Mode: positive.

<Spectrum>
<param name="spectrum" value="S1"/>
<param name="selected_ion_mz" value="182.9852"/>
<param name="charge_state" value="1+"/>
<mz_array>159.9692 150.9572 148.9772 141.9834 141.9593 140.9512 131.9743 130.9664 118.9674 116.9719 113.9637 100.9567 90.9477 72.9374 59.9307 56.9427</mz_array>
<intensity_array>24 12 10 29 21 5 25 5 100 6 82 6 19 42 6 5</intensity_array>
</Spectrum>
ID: Reads as inorganic or metal-containing ion. Estimated probability 0.80. It comes off at 365 s.

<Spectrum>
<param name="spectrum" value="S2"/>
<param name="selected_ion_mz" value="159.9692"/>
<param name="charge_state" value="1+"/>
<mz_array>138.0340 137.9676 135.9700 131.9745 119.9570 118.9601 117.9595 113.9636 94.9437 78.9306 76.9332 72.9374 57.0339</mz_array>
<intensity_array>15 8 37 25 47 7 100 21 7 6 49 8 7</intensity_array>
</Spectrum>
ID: Reads as inorganic or metal-containing ion. Estimated probability 0.80. It comes off at 367 s.

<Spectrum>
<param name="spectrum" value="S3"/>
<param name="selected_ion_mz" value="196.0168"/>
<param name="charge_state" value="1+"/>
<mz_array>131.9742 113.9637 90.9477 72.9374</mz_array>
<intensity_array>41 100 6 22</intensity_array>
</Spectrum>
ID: Reads as inorganic or metal-containing ion. Estimated probability 0.80. It comes off at 368 s.

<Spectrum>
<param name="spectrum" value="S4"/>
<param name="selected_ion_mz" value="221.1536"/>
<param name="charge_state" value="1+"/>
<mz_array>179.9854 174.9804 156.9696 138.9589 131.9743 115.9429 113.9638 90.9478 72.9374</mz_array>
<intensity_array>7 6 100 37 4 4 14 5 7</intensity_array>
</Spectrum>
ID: Tentative composition C14H21O2+. This spectrum alone may not be enough to confirm it. Some main peaks are unassigned, so the spectrum may be mixed. It comes off at 369 s.

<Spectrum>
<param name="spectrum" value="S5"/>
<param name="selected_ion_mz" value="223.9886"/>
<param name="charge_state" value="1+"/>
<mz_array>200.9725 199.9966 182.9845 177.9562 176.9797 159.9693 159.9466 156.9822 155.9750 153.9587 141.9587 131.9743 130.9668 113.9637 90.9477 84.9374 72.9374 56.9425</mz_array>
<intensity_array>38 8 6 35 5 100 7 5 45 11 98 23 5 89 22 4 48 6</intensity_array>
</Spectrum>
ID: Reads as inorganic or metal-containing ion. Estimated probability 0.80. It comes off at 369 s.

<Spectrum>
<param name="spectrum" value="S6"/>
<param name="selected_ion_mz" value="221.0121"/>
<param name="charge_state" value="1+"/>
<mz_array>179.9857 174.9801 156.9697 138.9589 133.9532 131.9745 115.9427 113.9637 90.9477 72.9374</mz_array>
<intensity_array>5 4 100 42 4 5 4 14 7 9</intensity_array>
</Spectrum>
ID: Reads as inorganic or metal-containing ion. Estimated probability 0.80. It comes off at 370 s.

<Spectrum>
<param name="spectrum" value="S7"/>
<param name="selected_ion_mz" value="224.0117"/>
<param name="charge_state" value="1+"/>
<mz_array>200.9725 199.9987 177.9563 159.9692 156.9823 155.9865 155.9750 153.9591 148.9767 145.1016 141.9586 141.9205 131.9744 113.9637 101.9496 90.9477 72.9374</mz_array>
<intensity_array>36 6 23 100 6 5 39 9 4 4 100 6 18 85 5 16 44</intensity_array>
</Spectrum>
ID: Reads as inorganic or metal-containing ion. Estimated probability 0.80. It comes off at 371 s.

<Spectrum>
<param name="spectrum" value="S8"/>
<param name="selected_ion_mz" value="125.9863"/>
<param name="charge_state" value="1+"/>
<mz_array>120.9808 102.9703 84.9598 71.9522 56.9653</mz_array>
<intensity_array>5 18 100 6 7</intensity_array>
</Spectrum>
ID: Reads as calcium adduct ion (CaC3H4NO2+). Estimated probability 0.65. It comes off at 374 s.

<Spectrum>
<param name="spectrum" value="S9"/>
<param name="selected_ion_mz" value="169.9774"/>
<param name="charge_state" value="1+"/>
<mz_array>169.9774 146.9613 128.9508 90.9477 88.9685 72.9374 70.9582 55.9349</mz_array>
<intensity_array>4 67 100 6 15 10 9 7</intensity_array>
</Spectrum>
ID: Reads as inorganic or metal-containing ion. Estimated probability 0.80. It comes off at 374 s.

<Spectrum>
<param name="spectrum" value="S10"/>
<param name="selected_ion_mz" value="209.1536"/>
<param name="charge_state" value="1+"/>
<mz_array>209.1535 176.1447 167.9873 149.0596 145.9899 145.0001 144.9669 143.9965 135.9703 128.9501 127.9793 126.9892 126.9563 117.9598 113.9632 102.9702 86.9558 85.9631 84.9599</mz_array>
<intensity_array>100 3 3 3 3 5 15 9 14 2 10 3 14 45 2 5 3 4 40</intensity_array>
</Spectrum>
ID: Reads as inorganic or metal-containing ion. A better scan would help confirm this. Estimated probability 0.78. It comes off at 376 s.

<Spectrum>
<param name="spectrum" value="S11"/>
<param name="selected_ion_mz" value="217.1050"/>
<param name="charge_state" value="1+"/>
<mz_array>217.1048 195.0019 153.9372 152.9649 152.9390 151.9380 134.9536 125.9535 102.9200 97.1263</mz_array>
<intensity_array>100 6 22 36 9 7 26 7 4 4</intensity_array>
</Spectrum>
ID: Reads as inorganic or metal-containing ion. Estimated probability 0.80. It comes off at 377 s.

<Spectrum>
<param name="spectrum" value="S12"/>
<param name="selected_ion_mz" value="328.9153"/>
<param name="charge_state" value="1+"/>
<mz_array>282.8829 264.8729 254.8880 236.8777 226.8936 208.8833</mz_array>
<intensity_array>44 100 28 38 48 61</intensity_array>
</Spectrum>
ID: Reads as inorganic or metal-containing ion. Estimated probability 0.80. It comes off at 378 s.

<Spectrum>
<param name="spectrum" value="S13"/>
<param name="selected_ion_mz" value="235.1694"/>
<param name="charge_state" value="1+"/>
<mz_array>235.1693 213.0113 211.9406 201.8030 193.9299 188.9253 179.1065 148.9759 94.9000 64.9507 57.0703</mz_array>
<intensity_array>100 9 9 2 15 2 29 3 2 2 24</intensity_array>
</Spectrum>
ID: [M+H]+ of C15H22O2; best candidate, uncertain: 3,5-Ditert-butyl-4-hydroxybenzaldehyde, CC(C)(C)c1cc(C=O)cc(C(C)(C)C)c1O. Estimated probability 0.53. It comes off at 378 s.
Structure candidates for C15H22O2 [M+H]+, most likely first: 53% 3,5-Ditert-butyl-4-hydroxybenzaldehyde, CC(C)(C)c1cc(C=O)cc(C(C)(C)C)c1O; 8% 3,5-Di-tert-butylsalicylaldehyde, CC(C)(C)c1cc(C=O)c(O)c(C(C)(C)C)c1; 39% something else
Annotated peaks: m/z 57.0703 C4H9+; m/z 179.1065 C11H15O2+ (C4H8 lost); m/z 235.1693 C15H23O2+ (precursor)

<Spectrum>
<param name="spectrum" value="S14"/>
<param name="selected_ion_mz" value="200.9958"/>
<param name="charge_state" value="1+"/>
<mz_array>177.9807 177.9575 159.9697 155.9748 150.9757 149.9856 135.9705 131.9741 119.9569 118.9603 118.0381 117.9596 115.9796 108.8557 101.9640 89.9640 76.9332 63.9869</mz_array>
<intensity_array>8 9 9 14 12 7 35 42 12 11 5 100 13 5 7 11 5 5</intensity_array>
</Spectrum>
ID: Reads as inorganic or metal-containing ion. Estimated probability 0.80. It comes off at 379 s.

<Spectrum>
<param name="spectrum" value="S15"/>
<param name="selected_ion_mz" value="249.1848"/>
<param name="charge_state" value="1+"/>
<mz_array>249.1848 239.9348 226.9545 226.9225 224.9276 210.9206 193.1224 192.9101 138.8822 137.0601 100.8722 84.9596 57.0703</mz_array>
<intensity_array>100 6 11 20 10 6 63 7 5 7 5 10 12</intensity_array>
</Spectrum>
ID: Likely formula C16H24O2 ([M+H]+, ion C16H25O2+). Estimated probability 0.82. It comes off at 380 s.
Structure candidates for C16H24O2 [M+H]+, most likely first: 43% 3',5'-Bis(tert-butyl)-4'-hydroxyacetophenone, CC(=O)c1cc(C(C)(C)C)c(O)c(C(C)(C)C)c1; 6% 8-tert-butyl-2,2,5-trimethyl-3,4-dihydrochromen-6-ol, Cc1c(O)cc(C(C)(C)C)c2c1CCC(C)(C)O2; 3% CC(C)(C)CC(=O)c1ccc(OC(C)(C)C)cc1; 48% something else
Annotated peaks: m/z 57.0703 C4H9+; m/z 137.0601 C8H9O2+; m/z 193.1224 C12H17O2+ (C4H8 lost); m/z 249.1848 C16H25O2+ (precursor)

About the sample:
Mass spectrometer: Q Exactive
Run details: run type: blank; method: C18 reversed-phase UHPLC, Q Exactive, LC-MS/MS
Project: ONR - Primary - Standards
